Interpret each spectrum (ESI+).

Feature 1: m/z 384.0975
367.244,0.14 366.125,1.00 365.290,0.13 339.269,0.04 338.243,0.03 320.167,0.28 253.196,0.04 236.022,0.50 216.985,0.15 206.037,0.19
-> Ion formula C17H19N3NaO4S+; adduct and structure open. A better scan would help confirm this. tR 3.1 min.

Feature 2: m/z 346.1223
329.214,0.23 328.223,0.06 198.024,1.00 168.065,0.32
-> Tentative composition C17H20N3O3S+. tR 3.2 min.
Peak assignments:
  168.065 C8H10NO3+
  198.024 C11H6N2S+•

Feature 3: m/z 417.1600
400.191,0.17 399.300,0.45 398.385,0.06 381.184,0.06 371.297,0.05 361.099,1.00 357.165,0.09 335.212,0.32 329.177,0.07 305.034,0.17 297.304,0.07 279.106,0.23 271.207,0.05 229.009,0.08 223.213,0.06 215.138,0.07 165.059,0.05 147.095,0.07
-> Tentative composition C22H27Cl2N4+. tR 12.9 min.

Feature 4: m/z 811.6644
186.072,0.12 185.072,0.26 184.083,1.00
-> Tentative composition C47H92N2O6P+. A better scan would help confirm this. tR 19.5 min.

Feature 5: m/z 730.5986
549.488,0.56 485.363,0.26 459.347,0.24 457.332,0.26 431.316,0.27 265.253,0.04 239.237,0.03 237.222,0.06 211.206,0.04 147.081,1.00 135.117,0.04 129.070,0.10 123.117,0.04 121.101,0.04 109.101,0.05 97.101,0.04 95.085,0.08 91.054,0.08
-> Ion C45H80NO6+, likely [M+NH4]+ of C45H76O6; structure open. tR 24.4 min.
Peak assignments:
  91.054 C7H7+
  95.085 C7H11+
  109.101 C8H13+
  123.117 C9H15+
  129.070 C10H9+
  135.117 C10H15+
  147.081 C10H11O+
  211.206 C14H27O+
  237.222 C16H29O+
  265.253 C18H33O+
  431.316 C27H43O4+
  457.332 C29H45O4+
  459.347 C29H47O4+
  485.363 C31H49O4+
  549.488 C35H65O4+
Candidates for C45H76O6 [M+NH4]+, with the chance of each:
  0.10 CCCCCCCCC=CCCCCCCCC(=O)OCC(COC(=O)CCCCCCCCCCCCC)OC(=O)CCCc1ccccc1 (in silico)
  0.05 CCCCCCCCC=CCCCCCCCC(=O)OC(COC(=O)CCCCCCCCCCCCC)COC(=O)CCCc1ccccc1 (in silico)
  0.85 something else

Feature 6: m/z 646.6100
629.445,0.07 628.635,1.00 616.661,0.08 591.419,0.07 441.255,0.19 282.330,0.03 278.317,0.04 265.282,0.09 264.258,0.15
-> Tentative composition C42H80NO3+. A better scan would help confirm this. tR 24.9 min.

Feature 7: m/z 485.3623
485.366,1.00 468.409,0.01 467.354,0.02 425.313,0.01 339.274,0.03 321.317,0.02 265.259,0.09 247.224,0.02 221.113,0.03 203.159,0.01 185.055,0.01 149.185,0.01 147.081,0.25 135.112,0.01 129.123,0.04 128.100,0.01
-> Tentative composition C31H49O4+. tR 25.3 min.
Peak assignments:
  147.081 C10H11O+
  485.366 C31H49O4+ (precursor)

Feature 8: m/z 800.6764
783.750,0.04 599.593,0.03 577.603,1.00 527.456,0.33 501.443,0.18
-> Ion formula C50H90NO6+; adduct and structure open. A better scan would help confirm this. tR 26.3 min.

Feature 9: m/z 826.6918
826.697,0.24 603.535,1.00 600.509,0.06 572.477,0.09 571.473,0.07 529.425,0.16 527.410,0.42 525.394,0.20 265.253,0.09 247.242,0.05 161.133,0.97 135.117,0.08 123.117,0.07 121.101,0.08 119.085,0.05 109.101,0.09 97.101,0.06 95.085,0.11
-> Tentative composition C52H92NO6+. tR 26.3 min.
Peak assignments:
  95.085 C7H11+
  97.101 C7H13+
  109.101 C8H13+
  119.085 C9H11+
  121.101 C9H13+
  123.117 C9H15+
  135.117 C10H15+
  161.133 C12H17+
  247.242 C18H31+
  265.253 C18H33O+
  525.394 C34H53O4+
  527.410 C34H55O4+
  529.425 C34H57O4+
  571.473 C37H63O4+
  603.535 C39H71O4+
  826.697 C52H92NO6+ (precursor)

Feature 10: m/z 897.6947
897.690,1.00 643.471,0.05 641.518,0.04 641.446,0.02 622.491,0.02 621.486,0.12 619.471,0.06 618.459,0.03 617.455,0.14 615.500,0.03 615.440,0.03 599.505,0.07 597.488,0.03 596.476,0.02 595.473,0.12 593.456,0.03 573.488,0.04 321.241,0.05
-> Tentative composition C57H94NaO6+. tR 26.4 min.
Peak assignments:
  321.241 C18H34NaO3+
  573.488 C37H65O4+
  595.473 C39H63O4+
  599.505 C39H67O4+
  615.500 C39H67O5+
  897.690 C57H94NaO6+ (precursor)

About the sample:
Species: Homo sapiens
Mass spectrometer: LTQ Velos ETD
Study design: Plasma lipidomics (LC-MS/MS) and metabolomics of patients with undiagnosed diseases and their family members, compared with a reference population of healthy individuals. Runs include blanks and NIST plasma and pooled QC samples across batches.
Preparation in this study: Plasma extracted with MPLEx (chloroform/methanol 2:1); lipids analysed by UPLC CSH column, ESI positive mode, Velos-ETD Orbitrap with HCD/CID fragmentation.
Material: blood plasma
Method: LC-MS/MS lipidomics, positive mode
Clinical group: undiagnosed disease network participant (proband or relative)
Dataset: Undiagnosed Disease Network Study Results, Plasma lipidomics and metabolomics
